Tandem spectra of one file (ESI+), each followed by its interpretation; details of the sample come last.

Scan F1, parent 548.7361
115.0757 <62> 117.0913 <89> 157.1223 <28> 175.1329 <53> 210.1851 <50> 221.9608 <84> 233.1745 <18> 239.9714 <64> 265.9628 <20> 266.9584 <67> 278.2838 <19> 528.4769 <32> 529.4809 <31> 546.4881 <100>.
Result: By mass alone: 117.0913 C6H13O2+, 115.0757 C6H11O2+. Observed at 50.5 min.

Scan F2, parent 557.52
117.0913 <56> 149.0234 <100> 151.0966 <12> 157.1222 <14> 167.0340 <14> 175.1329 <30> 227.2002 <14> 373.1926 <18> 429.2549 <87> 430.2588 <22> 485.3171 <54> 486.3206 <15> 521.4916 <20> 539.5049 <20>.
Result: By mass alone: 117.0913 C6H13O2+. Observed at 50.5 min.

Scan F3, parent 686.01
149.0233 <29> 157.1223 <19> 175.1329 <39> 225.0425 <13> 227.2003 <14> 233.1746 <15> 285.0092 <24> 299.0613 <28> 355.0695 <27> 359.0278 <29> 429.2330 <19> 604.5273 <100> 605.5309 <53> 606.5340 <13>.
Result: Likely siloxane background ion. A better scan would help confirm this. Observed at 50.6 min.

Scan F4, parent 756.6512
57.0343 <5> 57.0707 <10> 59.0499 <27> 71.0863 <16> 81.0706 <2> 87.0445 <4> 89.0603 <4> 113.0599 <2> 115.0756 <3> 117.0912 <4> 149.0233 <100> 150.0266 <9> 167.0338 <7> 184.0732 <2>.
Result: By mass alone: 71.0863 C5H11+, 59.0499 C3H7O+, 57.0707 C4H9+. Observed at 50.6 min.

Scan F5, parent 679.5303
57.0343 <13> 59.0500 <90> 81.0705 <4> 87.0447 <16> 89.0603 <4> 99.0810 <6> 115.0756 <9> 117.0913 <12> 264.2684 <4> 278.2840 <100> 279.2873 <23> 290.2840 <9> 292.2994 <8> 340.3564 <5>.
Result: By mass alone: 117.0913 C6H13O2+, 115.0756 C6H11O2+, 99.0810 C6H11O+, 87.0447 C4H7O2+, 59.0500 C3H7O+, 57.0343 C3H5O+. Observed at 50.6 min.

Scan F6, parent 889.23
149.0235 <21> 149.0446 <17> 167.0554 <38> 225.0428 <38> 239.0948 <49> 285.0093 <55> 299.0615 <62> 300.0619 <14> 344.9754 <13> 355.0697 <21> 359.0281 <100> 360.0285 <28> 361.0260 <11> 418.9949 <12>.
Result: Likely siloxane background ion. Observed at 50.6 min.

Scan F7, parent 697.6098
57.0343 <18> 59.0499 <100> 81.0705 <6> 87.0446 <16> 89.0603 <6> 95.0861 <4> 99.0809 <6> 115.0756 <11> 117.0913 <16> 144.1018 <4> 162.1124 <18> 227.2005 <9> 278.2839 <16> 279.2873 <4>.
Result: By mass alone: 117.0913 C6H13O2+, 115.0756 C6H11O2+, 99.0809 C6H11O+, 89.0603 C4H9O2+, 87.0446 C4H7O2+, 81.0705 C6H9+, 59.0499 C3H7O+, 57.0343 C3H5O+. Observed at 50.7 min.

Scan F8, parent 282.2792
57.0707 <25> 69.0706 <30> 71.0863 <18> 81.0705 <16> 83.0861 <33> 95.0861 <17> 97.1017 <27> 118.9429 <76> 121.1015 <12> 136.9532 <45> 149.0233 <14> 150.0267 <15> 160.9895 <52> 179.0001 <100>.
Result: By mass alone: 97.1017 C7H13+, 95.0861 C7H11+, 83.0861 C6H11+, 81.0705 C6H9+, 71.0863 C5H11+, 69.0706 C5H9+, 57.0707 C4H9+. Observed at 50.7 min.

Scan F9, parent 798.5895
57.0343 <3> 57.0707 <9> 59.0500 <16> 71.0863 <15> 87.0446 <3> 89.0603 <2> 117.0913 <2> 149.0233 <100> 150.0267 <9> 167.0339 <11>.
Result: By mass alone: 71.0863 C5H11+, 59.0500 C3H7O+, 57.0707 C4H9+. Observed at 50.7 min.

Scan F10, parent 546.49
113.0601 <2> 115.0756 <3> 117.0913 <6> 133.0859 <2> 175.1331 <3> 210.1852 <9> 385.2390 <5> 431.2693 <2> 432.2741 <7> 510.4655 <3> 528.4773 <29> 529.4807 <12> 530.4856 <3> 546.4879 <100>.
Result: By mass alone: 117.0913 C6H13O2+, 115.0756 C6H11O2+, 113.0601 C6H9O2+. Observed at 50.7 min.

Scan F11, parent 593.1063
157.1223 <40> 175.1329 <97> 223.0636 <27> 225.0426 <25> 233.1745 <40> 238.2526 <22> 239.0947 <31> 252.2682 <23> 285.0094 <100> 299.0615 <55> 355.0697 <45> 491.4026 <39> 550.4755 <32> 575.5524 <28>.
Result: Likely siloxane background ion. Observed at 50.7 min.

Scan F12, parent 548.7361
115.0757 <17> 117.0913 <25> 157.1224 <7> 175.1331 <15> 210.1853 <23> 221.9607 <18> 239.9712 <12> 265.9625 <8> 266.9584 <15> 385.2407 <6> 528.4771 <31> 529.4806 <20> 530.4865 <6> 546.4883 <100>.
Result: By mass alone: 117.0913 C6H13O2+, 115.0757 C6H11O2+. Observed at 50.7 min.

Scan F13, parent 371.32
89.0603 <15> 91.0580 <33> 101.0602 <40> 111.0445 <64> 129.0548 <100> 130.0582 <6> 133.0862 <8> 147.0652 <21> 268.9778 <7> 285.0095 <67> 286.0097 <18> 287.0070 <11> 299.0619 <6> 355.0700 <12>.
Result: Likely siloxane background ion. A better scan would help confirm this. Observed at 50.7 min.

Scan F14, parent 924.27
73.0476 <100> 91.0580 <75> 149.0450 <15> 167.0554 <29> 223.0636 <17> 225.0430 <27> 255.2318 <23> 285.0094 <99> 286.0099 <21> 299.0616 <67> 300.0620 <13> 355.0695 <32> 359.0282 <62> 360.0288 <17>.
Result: Likely siloxane background ion. Observed at 50.7 min.

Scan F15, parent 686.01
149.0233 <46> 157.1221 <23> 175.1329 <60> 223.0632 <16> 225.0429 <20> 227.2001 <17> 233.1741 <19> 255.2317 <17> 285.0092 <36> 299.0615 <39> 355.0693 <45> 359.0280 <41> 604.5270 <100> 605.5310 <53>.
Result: Likely siloxane background ion. A better scan would help confirm this. Observed at 50.8 min.

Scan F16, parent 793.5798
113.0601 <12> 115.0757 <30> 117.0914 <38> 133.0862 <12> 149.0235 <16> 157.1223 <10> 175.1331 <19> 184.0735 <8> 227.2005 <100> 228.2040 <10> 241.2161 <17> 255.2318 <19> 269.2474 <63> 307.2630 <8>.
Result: By mass alone: 117.0914 C6H13O2+, 115.0757 C6H11O2+, 113.0601 C6H9O2+. Observed at 50.8 min.

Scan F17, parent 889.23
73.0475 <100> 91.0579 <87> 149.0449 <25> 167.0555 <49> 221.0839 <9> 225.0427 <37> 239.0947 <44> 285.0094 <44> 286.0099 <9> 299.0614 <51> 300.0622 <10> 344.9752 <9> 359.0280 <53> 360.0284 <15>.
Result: Likely siloxane background ion. Observed at 50.8 min.

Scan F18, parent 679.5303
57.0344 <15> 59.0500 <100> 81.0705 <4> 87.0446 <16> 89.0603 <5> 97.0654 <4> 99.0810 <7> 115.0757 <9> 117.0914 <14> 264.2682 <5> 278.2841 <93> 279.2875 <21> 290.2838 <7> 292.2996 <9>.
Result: By mass alone: 117.0914 C6H13O2+, 115.0757 C6H11O2+, 99.0810 C6H11O+, 87.0446 C4H7O2+, 59.0500 C3H7O+, 57.0344 C3H5O+. Observed at 50.8 min.

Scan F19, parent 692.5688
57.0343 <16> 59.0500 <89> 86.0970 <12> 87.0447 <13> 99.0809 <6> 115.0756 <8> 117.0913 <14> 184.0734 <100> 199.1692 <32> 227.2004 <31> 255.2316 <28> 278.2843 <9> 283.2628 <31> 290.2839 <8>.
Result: By mass alone: 117.0913 C6H13O2+, 115.0756 C6H11O2+, 99.0809 C6H11O+, 87.0447 C4H7O2+, 86.0970 C5H12N+, 59.0500 C3H7O+, 57.0343 C3H5O+. Observed at 50.8 min.

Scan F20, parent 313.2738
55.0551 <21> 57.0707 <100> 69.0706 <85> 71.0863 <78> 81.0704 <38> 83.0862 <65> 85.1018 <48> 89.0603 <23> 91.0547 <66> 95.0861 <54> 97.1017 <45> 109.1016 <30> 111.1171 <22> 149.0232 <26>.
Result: By mass alone: 111.1171 C8H15+, 109.1016 C8H13+, 97.1017 C7H13+, 95.0861 C7H11+, 91.0547 C7H7+, 89.0603 C4H9O2+, 85.1018 C6H13+, 83.0862 C6H11+, 81.0704 C6H9+, 71.0863 C5H11+, 69.0706 C5H9+, 57.0707 C4H9+. Observed at 50.8 min.

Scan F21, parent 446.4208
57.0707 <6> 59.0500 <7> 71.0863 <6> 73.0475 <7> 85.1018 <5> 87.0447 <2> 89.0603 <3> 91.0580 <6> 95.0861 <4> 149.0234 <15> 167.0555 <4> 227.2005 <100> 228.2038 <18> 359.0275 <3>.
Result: By mass alone: 85.1018 C6H13+, 71.0863 C5H11+, 59.0500 C3H7O+, 57.0707 C4H9+. Observed at 50.8 min.

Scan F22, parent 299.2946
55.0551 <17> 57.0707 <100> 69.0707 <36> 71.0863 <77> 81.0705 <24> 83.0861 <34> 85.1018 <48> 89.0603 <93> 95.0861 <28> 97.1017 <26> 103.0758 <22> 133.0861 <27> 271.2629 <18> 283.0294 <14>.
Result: By mass alone: 103.0758 C5H11O2+, 97.1017 C7H13+, 95.0861 C7H11+, 89.0603 C4H9O2+, 85.1018 C6H13+, 83.0861 C6H11+, 81.0705 C6H9+, 71.0863 C5H11+, 69.0707 C5H9+, 57.0707 C4H9+. Observed at 50.8 min.

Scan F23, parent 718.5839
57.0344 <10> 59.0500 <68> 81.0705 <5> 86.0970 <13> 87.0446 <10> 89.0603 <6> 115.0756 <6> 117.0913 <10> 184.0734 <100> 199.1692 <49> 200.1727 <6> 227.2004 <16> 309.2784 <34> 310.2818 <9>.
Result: By mass alone: 117.0913 C6H13O2+, 115.0756 C6H11O2+, 89.0603 C4H9O2+, 87.0446 C4H7O2+, 86.0970 C5H12N+, 81.0705 C6H9+, 59.0500 C3H7O+, 57.0344 C3H5O+. Observed at 50.8 min.

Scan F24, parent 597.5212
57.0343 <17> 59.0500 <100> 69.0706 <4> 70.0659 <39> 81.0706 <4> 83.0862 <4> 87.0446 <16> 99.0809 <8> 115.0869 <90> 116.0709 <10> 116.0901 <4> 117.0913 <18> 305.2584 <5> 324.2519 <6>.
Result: By mass alone: 117.0913 C6H13O2+, 116.0709 C5H10NO2+, 115.0869 C5H11N2O+, 99.0809 C6H11O+, 87.0446 C4H7O2+, 70.0659 C4H8N+, 59.0500 C3H7O+, 57.0343 C3H5O+. Observed at 50.9 min.

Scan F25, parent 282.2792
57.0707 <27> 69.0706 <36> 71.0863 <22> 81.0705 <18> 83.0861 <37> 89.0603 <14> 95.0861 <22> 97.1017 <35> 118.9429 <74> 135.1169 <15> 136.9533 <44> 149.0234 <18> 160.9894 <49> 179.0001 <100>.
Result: By mass alone: 97.1017 C7H13+, 95.0861 C7H11+, 83.0861 C6H11+, 81.0705 C6H9+, 71.0863 C5H11+, 69.0706 C5H9+, 57.0707 C4H9+. Observed at 50.9 min.

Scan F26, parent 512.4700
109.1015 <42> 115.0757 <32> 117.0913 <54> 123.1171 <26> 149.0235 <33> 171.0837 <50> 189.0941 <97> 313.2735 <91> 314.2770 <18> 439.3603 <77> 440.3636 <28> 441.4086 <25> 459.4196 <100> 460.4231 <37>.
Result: By mass alone: 123.1171 C9H15+, 117.0913 C6H13O2+, 115.0757 C6H11O2+, 109.1015 C8H13+. Observed at 50.9 min.

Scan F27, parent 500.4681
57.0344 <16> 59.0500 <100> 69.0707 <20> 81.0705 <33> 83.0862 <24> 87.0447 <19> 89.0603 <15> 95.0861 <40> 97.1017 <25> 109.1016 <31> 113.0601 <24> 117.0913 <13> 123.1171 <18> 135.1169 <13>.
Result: By mass alone: 135.1169 C10H15+, 123.1171 C9H15+, 117.0913 C6H13O2+, 113.0601 C6H9O2+, 109.1016 C8H13+, 97.1017 C7H13+, 95.0861 C7H11+, 89.0603 C4H9O2+, 87.0447 C4H7O2+, 83.0862 C6H11+, 81.0705 C6H9+, 69.0707 C5H9+, 59.0500 C3H7O+, 57.0344 C3H5O+. Observed at 50.9 min.

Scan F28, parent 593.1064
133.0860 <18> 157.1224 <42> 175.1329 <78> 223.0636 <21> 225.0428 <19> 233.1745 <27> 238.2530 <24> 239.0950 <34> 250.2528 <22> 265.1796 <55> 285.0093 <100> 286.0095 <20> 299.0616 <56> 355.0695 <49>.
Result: Likely siloxane background ion. Observed at 50.9 min.

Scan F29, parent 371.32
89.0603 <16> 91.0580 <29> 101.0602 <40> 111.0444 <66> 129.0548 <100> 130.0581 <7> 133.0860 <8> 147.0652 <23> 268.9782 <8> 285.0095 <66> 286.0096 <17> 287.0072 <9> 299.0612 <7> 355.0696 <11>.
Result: By mass alone: 111.0444 C6H7O2+, 101.0602 C5H9O2+, 89.0603 C4H9O2+. Observed at 50.9 min.

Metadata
Source: Theonella swinhoei
Mass spectrometer: Q Exactive
Preparation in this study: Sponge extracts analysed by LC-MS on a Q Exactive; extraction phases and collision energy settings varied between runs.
Study design: Extracts of Theonella swinhoei (white chemotype) sponges from Israel and Japan were analysed by LC-MS to study production of theonellamide peptides. Runs cover whole sponge, separated cell fractions and different extraction or acquisition settings.
Data set: Theonella swinhoei (white chemotype)
